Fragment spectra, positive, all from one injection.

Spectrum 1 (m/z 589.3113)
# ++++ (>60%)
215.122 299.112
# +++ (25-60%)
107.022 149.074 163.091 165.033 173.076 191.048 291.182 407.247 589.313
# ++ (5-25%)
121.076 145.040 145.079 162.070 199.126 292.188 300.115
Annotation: Small ions: 121.076 C7H9N2+. It comes off at 218 s.

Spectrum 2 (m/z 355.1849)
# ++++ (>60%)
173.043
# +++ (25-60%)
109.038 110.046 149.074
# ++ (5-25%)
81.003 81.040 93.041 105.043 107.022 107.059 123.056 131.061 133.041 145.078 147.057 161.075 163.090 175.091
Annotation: Small ions: 131.061 C8H7N2+, 123.056 C6H7N2O+. It comes off at 224 s.

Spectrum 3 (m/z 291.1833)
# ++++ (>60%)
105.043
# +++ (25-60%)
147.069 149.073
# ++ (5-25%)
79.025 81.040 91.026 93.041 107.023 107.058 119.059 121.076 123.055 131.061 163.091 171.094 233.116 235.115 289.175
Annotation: Small ions: 121.076 C7H9N2+. It comes off at 222 s.

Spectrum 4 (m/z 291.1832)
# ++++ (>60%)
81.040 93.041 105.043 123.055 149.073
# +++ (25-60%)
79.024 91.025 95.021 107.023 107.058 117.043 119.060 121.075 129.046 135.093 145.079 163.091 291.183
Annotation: Small ions: 121.075 C7H9N2+, 119.060 C7H7N2+. It comes off at 229 s.

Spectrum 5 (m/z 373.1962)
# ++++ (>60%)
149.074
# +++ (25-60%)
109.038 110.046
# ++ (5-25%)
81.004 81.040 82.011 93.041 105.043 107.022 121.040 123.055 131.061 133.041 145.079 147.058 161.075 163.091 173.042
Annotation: Small ions: 123.055 C6H7N2O+. It comes off at 227 s.

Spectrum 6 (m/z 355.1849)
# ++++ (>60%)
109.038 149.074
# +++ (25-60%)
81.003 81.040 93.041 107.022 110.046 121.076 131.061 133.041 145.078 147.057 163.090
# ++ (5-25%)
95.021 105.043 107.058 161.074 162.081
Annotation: Small ions: 121.076 C7H9N2+. It comes off at 223 s.

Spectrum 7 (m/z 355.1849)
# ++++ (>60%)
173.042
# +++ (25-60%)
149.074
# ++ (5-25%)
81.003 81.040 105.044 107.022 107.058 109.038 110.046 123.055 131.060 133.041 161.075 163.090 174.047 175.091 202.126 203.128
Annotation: Small ions: 131.060 C8H7N2+. Formula candidates: C21H27N2OS+, score 0.46. It comes off at 220 s.

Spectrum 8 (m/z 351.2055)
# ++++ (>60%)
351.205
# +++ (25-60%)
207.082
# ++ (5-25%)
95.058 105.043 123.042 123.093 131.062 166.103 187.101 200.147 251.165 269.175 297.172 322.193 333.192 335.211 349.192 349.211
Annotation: Losses from the precursor: 3 H2O to 297.172. It comes off at 237 s.

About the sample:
Species: Craterellus tubaeformis
Mass spectrometer: impact HD
Material: mushroom fruiting body tissue
Setting: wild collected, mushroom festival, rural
Extract: methanol
Study: Mount Pisgah Mushrooms 2019 Samples
